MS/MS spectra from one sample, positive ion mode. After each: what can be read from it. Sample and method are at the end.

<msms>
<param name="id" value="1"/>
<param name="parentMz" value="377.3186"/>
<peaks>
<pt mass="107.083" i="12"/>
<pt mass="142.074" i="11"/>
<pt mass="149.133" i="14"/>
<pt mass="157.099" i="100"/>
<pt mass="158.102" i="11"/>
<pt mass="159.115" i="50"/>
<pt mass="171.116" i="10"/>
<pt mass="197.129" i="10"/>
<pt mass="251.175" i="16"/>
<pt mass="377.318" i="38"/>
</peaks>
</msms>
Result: Tentative composition C28H41+. Another ion of the same compound would help confirm this. Some main peaks are unassigned, so the spectrum may be mixed. RT 489 s.

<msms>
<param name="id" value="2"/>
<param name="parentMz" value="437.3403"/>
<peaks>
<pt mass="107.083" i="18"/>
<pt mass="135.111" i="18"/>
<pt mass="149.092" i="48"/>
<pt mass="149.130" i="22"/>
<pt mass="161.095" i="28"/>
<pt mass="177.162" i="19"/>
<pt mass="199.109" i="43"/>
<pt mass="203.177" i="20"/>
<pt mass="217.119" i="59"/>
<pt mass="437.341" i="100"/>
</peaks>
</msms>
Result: The ion is C30H45O2+. A better scan would help confirm this. Some main peaks are unassigned, so the spectrum may be mixed. RT 489 s.

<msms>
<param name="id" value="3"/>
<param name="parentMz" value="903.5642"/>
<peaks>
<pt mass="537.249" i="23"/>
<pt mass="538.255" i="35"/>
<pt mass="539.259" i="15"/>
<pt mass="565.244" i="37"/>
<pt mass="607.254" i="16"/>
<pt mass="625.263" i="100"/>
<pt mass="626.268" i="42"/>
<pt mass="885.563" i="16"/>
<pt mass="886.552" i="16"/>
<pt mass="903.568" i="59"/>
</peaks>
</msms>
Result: Ion C55H75N4O7+, likely [M+H]+ of C55H74N4O7; structure open. A better scan would help confirm this. RT 493 s.
Annotated peaks: 537.249 C32H33N4O4+; 538.255 C29H36N3O7+; 565.244 C33H33N4O5+; 607.254 C35H35N4O6+; 625.263 C35H37N4O7+; 903.568 C55H75N4O7+ precursor

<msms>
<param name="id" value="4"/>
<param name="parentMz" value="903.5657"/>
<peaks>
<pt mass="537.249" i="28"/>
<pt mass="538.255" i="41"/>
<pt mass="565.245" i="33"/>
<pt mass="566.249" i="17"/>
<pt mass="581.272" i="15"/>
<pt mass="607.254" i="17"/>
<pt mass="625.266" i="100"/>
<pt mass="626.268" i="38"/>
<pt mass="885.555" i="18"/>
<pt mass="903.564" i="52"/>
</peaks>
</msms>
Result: Tentative composition C55H75N4O7+. A better scan would help confirm this. RT 494 s.
Annotated peaks: 537.249 C32H33N4O4+; 538.255 C29H36N3O7+; 565.245 C33H33N4O5+; 566.249 C33H34N4O5+•; 581.272 C34H37N4O5+; 607.254 C35H35N4O6+; 625.266 C35H37N4O7+; 885.555 C55H73N4O6+ (loss of H2O); 903.564 C55H75N4O7+ precursor

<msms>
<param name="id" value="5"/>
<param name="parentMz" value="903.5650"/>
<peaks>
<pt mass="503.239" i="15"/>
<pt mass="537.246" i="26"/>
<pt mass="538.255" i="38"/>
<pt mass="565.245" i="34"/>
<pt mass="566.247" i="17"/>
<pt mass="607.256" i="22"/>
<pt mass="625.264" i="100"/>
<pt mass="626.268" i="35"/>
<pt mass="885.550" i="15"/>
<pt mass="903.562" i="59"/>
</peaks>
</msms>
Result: Tentative composition C55H75N4O7+. A better scan would help confirm this. RT 495 s.
Annotated peaks: 503.239 C29H33N3O5+•; 537.246 C29H35N3O7+•; 538.255 C29H36N3O7+; 565.245 C33H33N4O5+; 607.256 C35H35N4O6+; 625.264 C35H37N4O7+; 885.550 C55H73N4O6+ (loss of H2O); 903.562 C55H75N4O7+ precursor

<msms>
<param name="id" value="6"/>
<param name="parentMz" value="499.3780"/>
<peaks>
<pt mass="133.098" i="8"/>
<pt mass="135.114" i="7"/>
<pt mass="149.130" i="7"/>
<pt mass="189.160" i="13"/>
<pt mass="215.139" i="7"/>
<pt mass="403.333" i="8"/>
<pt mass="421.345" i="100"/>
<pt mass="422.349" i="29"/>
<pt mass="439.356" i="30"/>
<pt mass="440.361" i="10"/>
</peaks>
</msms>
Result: The ion is C32H51O4+. A better scan would help confirm this. RT 496 s.
Annotated peaks: 421.345 C30H45O+ (loss of C2H6O3); 439.356 C30H47O2+ (loss of C2H4O2)

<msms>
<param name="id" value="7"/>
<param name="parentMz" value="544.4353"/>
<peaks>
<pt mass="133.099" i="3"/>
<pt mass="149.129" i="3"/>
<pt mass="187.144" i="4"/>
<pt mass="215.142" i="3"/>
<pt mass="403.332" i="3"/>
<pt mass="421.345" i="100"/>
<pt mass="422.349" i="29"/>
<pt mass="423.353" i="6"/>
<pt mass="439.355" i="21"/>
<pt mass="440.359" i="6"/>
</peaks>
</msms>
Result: Ion C34H58NO4+, likely [M+NH4]+ of C34H54O4; structure open. Some main peaks are unassigned, so the spectrum may be mixed. RT 496 s.

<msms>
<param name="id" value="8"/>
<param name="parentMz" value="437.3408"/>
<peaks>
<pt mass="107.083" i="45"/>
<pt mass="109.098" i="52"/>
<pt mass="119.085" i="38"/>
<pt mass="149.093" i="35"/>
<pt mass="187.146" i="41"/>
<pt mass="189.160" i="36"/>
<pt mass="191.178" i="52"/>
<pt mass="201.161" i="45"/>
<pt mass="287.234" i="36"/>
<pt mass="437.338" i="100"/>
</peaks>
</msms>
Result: Tentative composition C30H45O2+. Some main peaks are unassigned, so the spectrum may be mixed. RT 497 s.

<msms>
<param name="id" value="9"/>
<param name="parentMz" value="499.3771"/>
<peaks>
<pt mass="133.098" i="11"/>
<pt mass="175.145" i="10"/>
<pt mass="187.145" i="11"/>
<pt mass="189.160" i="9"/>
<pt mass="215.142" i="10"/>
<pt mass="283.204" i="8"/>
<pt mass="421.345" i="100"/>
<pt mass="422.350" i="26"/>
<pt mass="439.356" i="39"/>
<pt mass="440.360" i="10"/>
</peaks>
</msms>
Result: The ion is C32H51O4+. A better scan would help confirm this. RT 498 s.
Annotated peaks: 421.345 C30H45O+ (loss of C2H6O3); 439.356 C30H47O2+ (loss of C2H4O2)

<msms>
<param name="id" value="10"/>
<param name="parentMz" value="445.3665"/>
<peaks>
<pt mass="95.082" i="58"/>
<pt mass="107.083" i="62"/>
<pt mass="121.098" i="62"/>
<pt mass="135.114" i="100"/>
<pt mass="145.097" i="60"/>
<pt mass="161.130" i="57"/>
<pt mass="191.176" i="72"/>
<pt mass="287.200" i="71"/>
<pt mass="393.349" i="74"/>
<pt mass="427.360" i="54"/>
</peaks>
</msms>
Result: Tentative composition C29H49O3+. A better scan would help confirm this. Some main peaks are unassigned, so the spectrum may be mixed. RT 500 s.

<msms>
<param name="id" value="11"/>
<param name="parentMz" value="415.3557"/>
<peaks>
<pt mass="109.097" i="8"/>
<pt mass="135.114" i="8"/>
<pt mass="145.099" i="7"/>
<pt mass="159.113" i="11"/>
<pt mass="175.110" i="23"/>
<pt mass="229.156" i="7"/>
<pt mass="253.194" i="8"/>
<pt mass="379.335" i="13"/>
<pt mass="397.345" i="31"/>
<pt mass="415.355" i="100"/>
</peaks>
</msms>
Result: The ion is C28H47O2+. A better scan would help confirm this. RT 502 s.

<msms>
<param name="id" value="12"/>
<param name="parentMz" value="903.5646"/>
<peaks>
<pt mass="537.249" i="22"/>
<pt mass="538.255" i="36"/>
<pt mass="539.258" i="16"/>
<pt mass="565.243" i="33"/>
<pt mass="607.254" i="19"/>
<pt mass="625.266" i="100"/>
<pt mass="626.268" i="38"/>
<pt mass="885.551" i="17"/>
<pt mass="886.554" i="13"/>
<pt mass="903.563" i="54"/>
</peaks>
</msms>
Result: Tentative composition C55H75N4O7+. A better scan would help confirm this. RT 507 s.
Annotated peaks: 537.249 C32H33N4O4+; 538.255 C29H36N3O7+; 565.243 C33H33N4O5+; 607.254 C35H35N4O6+; 625.266 C35H37N4O7+; 885.551 C55H73N4O6+ (loss of H2O); 903.563 C55H75N4O7+ precursor

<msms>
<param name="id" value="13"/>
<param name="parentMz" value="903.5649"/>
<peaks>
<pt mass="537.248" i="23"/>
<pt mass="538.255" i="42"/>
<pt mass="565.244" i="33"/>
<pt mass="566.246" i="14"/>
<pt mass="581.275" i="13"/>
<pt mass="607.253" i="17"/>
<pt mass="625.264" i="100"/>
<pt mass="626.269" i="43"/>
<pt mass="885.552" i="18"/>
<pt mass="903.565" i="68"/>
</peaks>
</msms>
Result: Tentative composition C55H75N4O7+. A better scan would help confirm this. RT 510 s.
Annotated peaks: 537.248 C32H33N4O4+; 538.255 C29H36N3O7+; 565.244 C33H33N4O5+; 581.275 C34H37N4O5+; 607.253 C35H35N4O6+; 625.264 C35H37N4O7+; 885.552 C55H73N4O6+ (loss of H2O); 903.565 C55H75N4O7+ precursor

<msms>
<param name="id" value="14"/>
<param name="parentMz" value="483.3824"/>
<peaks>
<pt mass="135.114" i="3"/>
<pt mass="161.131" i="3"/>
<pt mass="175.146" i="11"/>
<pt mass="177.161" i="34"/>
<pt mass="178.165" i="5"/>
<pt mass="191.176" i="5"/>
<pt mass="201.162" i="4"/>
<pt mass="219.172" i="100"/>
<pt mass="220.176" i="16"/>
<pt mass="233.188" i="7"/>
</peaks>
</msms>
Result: The ion is C32H51O3+. A better scan would help confirm this. RT 515 s.

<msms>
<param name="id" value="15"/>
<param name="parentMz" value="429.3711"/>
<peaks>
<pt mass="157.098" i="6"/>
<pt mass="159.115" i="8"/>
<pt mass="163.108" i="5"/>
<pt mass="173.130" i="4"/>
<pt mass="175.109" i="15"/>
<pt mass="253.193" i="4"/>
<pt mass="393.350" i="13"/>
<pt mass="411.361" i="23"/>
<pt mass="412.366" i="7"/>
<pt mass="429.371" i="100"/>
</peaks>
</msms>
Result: The ion is C29H49O2+. A better scan would help confirm this. RT 515 s.

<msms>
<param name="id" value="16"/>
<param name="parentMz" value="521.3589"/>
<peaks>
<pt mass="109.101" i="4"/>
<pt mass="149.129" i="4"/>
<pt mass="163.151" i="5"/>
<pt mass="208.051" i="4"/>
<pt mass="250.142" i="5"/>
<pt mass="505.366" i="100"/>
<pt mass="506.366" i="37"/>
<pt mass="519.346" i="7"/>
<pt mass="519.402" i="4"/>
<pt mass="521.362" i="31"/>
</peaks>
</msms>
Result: Tentative composition C32H50NaO4+. RT 522 s.

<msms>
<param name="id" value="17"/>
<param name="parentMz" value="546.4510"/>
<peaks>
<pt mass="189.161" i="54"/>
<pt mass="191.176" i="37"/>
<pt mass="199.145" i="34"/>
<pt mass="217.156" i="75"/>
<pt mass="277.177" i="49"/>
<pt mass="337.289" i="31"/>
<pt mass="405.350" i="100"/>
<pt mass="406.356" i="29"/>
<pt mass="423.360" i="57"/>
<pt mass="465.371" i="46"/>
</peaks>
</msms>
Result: Tentative composition C34H60NO4+. A better scan would help confirm this. Some main peaks are unassigned, so the spectrum may be mixed. RT 523 s.

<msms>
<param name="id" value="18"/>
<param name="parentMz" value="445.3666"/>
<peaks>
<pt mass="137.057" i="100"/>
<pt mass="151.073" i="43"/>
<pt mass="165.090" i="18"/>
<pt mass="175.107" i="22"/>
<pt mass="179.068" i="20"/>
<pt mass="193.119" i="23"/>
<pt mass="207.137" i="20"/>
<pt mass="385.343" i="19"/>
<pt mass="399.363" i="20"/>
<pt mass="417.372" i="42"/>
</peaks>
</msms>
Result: The ion is C29H49O3+. A better scan would help confirm this. Some main peaks are unassigned, so the spectrum may be mixed. RT 524 s.

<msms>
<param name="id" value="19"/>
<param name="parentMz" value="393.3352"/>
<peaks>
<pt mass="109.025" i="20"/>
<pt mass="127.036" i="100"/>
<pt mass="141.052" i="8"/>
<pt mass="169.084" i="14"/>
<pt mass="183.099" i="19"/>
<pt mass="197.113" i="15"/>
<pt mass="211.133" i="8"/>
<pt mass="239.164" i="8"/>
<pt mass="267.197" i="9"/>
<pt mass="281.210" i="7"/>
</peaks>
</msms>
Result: Tentative composition C25H45O3+. A better scan would help confirm this. Some main peaks are unassigned, so the spectrum may be mixed. RT 527 s.

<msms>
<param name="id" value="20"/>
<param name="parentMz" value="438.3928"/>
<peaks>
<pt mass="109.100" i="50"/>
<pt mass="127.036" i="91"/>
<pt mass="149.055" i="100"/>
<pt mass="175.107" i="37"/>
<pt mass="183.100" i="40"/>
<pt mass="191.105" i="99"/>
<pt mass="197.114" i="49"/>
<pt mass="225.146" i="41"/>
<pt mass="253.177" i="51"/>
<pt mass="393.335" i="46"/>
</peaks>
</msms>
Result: Tentative composition C27H52NO3+. A better scan would help confirm this. Some main peaks are unassigned, so the spectrum may be mixed. RT 529 s.

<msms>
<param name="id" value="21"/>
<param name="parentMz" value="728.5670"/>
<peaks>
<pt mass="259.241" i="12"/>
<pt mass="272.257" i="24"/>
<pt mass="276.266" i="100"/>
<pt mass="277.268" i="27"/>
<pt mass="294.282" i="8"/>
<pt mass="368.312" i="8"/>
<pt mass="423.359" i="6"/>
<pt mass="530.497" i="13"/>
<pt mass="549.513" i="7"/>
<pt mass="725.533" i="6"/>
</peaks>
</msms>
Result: The ion is C41H78NO9+. A better scan would help confirm this. RT 529 s.

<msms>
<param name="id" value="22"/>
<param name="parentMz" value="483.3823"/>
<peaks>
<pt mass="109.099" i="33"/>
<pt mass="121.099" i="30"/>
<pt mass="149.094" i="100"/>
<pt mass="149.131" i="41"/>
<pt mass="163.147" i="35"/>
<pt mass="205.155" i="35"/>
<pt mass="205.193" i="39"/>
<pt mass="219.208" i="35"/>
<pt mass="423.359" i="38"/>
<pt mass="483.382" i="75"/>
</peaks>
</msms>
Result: The ion is C32H51O3+. A better scan would help confirm this. Some main peaks are unassigned, so the spectrum may be mixed. RT 531 s.

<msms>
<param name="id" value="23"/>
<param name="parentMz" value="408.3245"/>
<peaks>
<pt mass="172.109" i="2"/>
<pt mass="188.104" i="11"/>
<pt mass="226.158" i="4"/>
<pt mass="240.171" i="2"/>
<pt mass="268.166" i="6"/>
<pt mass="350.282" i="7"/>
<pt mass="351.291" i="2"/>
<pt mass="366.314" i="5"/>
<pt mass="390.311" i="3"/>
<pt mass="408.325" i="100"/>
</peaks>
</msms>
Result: Tentative composition C28H42NO+. A better scan would help confirm this. RT 534 s.

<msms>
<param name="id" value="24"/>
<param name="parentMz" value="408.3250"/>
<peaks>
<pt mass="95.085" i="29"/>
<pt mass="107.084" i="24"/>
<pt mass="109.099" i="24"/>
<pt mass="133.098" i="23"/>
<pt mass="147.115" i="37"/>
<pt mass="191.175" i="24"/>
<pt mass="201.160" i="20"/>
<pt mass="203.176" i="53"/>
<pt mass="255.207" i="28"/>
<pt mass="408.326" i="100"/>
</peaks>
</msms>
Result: Tentative composition C28H42NO+. A better scan would help confirm this. Some main peaks are unassigned, so the spectrum may be mixed. RT 536 s.

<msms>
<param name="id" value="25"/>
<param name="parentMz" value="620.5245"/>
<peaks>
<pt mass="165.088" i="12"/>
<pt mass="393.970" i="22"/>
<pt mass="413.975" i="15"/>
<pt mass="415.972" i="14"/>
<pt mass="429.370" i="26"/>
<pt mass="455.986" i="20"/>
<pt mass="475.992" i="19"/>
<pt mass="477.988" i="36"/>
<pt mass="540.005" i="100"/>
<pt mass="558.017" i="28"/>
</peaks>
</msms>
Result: Tentative composition C38H70NO5+. Some main peaks are unassigned, so the spectrum may be mixed. RT 536 s.

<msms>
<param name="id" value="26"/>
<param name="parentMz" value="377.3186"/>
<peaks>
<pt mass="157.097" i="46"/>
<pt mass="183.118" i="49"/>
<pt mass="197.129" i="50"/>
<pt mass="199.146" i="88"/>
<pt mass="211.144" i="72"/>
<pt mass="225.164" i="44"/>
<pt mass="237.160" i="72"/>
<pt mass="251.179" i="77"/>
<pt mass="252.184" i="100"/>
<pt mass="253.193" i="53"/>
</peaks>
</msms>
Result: Tentative composition C28H41+. A better scan would help confirm this. Some main peaks are unassigned, so the spectrum may be mixed. RT 537 s.

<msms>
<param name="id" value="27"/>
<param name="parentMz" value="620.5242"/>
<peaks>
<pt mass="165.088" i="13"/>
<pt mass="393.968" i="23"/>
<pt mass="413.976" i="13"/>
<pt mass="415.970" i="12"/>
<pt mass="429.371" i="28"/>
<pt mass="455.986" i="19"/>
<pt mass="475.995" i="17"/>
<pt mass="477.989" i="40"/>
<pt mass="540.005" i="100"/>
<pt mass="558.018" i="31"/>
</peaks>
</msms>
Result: Tentative composition C38H70NO5+. Some main peaks are unassigned, so the spectrum may be mixed. RT 538 s.

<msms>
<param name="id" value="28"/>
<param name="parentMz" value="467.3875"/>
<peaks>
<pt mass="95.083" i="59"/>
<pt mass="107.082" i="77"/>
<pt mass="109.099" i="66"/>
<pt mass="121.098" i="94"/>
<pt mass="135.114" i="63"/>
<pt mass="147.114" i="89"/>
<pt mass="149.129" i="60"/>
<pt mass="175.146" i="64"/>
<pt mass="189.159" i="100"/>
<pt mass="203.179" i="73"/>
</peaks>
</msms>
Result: The ion is C32H51O2+. A better scan would help confirm this. Some main peaks are unassigned, so the spectrum may be mixed. RT 542 s.

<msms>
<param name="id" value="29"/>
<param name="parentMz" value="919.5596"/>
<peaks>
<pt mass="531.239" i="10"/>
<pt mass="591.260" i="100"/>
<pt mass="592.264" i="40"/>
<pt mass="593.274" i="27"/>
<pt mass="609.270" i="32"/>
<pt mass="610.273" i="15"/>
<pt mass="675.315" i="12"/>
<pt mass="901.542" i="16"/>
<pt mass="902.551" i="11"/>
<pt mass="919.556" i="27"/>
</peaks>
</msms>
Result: Tentative composition C55H75N4O8+. RT 543 s.
Annotated peaks: 591.260 C35H35N4O5+; 593.274 C35H37N4O5+; 609.270 C35H37N4O6+; 675.315 C40H43N4O6+; 901.542 C55H73N4O7+ (loss of H2O); 902.551 C55H74N4O7+•; 919.556 C55H75N4O8+ precursor

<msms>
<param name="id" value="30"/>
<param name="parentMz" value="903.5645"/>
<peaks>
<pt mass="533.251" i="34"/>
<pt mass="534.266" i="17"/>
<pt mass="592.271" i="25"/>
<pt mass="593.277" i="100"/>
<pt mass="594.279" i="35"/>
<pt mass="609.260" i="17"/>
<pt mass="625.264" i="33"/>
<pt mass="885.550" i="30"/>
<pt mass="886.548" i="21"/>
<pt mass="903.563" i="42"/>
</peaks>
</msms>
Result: Tentative composition C55H75N4O7+. RT 543 s.
Annotated peaks: 533.251 C32H37O7+; 534.266 C35H36NO4+; 592.271 C37H38NO6+; 593.277 C35H37N4O5+; 609.260 C36H37N2O7+; 625.264 C35H37N4O7+; 885.550 C55H73N4O6+ (loss of H2O); 903.563 C55H75N4O7+ precursor

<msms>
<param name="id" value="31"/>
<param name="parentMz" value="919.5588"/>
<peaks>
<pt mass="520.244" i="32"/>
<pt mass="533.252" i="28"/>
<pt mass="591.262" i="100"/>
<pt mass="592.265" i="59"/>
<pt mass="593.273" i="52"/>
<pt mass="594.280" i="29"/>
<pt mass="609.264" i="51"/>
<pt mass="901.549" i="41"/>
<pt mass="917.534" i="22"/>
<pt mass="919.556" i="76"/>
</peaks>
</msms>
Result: Ion C55H75N4O8+, likely [M+H]+ of C55H74N4O8; structure open. RT 544 s.
Annotated peaks: 520.244 C29H34N3O6+; 591.262 C35H35N4O5+; 592.265 C32H38N3O8+; 594.280 C32H40N3O8+; 901.549 C55H73N4O7+ (loss of H2O); 919.556 C55H75N4O8+ precursor

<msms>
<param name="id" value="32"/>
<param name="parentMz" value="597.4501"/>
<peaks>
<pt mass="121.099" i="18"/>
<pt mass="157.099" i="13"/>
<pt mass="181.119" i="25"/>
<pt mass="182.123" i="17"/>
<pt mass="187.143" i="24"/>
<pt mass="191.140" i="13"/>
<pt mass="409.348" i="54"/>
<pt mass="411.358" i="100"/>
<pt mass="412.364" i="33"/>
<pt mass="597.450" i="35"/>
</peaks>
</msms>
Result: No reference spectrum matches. No formula scored well. RT 545 s.

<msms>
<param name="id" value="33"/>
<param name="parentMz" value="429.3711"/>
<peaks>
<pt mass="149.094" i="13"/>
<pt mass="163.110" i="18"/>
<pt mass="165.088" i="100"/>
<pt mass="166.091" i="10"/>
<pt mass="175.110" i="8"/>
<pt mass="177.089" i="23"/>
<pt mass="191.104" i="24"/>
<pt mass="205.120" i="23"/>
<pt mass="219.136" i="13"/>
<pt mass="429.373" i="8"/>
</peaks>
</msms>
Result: Tentative composition C29H49O2+. A better scan would help confirm this. Some main peaks are unassigned, so the spectrum may be mixed. RT 548 s.

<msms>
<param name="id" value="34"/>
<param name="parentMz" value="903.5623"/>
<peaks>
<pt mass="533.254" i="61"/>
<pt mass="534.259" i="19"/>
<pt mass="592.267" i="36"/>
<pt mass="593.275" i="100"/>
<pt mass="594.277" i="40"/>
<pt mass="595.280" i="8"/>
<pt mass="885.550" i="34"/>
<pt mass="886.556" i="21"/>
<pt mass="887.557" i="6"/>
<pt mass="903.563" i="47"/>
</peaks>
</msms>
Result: Tentative composition C55H75N4O7+. RT 550 s.
Annotated peaks: 592.267 C37H38NO6+; 593.275 C35H37N4O5+; 885.550 C55H73N4O6+ (loss of H2O); 886.556 C55H74N4O6+•; 903.563 C55H75N4O7+ precursor

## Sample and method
Organism or sample type: Atta texana
Instrument: maXis
Study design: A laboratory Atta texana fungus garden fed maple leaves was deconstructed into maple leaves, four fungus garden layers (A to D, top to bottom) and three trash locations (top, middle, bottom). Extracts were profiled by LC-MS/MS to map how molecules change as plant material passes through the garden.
Material: fungus garden
Method: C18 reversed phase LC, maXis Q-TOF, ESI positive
Setting: fungus garden layer C
Extract: dichloromethane-methanol (2:1)
Data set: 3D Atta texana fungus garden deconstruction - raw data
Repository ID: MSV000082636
